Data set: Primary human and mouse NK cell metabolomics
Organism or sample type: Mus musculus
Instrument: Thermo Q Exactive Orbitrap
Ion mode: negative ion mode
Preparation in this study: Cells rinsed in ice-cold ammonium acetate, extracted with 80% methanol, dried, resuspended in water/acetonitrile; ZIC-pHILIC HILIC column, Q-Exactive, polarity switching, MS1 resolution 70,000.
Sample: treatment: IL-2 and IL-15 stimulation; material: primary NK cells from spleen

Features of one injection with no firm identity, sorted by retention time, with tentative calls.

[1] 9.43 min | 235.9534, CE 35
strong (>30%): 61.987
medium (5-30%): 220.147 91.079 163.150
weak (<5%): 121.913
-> Formula candidates: C7H4Cl2NO4-, score 0.31. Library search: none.

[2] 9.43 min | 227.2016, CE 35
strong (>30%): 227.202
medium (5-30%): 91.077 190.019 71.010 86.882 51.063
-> Best ion formula, uncertain: C14H27O2-. The spectrum may be mixed.

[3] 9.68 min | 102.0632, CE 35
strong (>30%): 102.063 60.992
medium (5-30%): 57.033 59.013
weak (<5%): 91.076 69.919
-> No confident formula. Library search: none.

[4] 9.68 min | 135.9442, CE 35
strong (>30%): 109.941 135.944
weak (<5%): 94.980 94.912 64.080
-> Likely inorganic or metal-containing ion. (p = 0.65)

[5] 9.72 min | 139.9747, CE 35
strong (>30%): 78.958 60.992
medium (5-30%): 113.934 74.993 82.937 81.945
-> Tentatively Carbamoyl phosphate, NC(=O)OP(=O)(O)O (CH4NO5P, [M-H]-).

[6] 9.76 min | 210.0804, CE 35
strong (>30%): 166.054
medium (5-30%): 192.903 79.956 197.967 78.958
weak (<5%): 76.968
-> Formula candidates: C7H16NO4S-, score 0.45. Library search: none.

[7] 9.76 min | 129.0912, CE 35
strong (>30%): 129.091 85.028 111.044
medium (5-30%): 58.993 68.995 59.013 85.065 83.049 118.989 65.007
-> Ion C7H13O2-, likely [M-H]- of C7H14O2; structure open. The spectrum may be mixed.

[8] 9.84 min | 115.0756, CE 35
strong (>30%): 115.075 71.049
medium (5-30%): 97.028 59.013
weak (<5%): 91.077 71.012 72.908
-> Neutral losses: C4H8 to 59.013. Formula candidates: C6H11O2-, score 0.65. The first would be C6H12O2 as [M-H]-. Assuming C6H11O2-: main product ions: 71.049 C4H7O-, 71.012 C3H3O2-, 59.013 C2H3O2-. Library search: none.

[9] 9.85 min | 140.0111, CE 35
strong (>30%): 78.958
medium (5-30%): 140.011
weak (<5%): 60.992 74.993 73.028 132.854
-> [M-H]- of C2H8NO4P, probably Ethanolamine phosphate, NCCOP(=O)(O)O. This scan alone may not settle the call. (p = 0.79).
Annotated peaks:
  78.958 = O3P- metaphosphate
  140.011 = precursor
Chance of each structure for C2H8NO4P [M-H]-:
  Ethanolamine phosphate, NCCOP(=O)(O)O 79%
  other 21%

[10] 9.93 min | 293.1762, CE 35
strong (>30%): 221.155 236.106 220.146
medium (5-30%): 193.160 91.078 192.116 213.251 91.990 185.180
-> [M-H]- of C17H26O4; a weak lead is CC(C)(C)C1=CC(O)(CCC(=O)O)C=C(C(C)(C)C)C1=O or something close to it. (p = 0.50).
Annotated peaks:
  91.078 = C4H11O2-
  193.160 = C13H21O-
  221.155 = C14H21O2- (C3H4O2 lost)
Chance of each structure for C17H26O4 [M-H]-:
  CC(C)(C)C1=CC(O)(CCC(=O)O)C=C(C(C)(C)C)C1=O 33%
  2-(3,5-ditert-butyl-4-hydroxyphenoxy)propanoic acid, CC(Oc1cc(C(C)(C)C)c(O)c(C(C)(C)C)c1)C(=O)O 10%
  other 57%

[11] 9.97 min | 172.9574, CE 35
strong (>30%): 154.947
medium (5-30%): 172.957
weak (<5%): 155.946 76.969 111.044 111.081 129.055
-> Neutral losses: H2O to 154.947. Formula candidates: C5H2ClN2OS-, score 0.44. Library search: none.

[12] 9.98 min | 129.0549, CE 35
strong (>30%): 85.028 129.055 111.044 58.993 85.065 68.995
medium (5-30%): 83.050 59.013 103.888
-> Best ion formula, uncertain: C6H9O3-. (p = 0.77) The spectrum may be mixed.
Annotated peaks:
  59.013 = C2H3O2- (C4H6O lost)
  83.050 = C5H7O- (CH2O2 lost)
  85.028 = C4H5O2- (C2H4O lost)
  85.065 = C5H9O- (CO2 lost)
  111.044 = C6H7O2- (H2O lost)
  129.055 = precursor

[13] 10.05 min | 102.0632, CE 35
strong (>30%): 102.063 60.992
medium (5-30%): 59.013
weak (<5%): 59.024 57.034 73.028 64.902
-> No confident formula. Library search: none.

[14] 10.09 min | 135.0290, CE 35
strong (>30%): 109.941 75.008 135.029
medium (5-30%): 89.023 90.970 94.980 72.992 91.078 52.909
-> Neutral losses: C2H4O2 to 75.008. Small ions: 89.023 C3H5O3-, 75.008 C2H3O3-, 72.992 C2HO3-. Commonly read as 89.023 (lactate), though other structures fit. No confident formula. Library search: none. The spectrum may be mixed.

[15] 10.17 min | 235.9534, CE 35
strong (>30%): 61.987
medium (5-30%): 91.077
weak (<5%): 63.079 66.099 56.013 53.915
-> Formula candidates: C7H4Cl2NO4-, score 0.34. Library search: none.

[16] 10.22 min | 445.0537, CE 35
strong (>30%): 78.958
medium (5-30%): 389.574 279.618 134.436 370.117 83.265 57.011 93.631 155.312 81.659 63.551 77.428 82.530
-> [M-H]- of C11H20N4O11P2; a weak lead is Cdp-ethanolamine, NCCOP(=O)(O)OP(=O)(O)OCC1OC(n2ccc(N)nc2=O)C(O)C1O or something close to it. Much of the strong signal is not assigned to this ion.

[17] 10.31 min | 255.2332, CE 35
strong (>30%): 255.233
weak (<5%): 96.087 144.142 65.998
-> Best ion formula, uncertain: C16H31O2-.

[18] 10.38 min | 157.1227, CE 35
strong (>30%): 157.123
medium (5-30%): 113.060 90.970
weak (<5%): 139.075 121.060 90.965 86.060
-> Best ion formula, uncertain: C9H17O2-. This scan alone may not settle the call.

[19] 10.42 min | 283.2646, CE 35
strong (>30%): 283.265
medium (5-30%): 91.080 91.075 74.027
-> Best ion formula, uncertain: C18H35O2-.
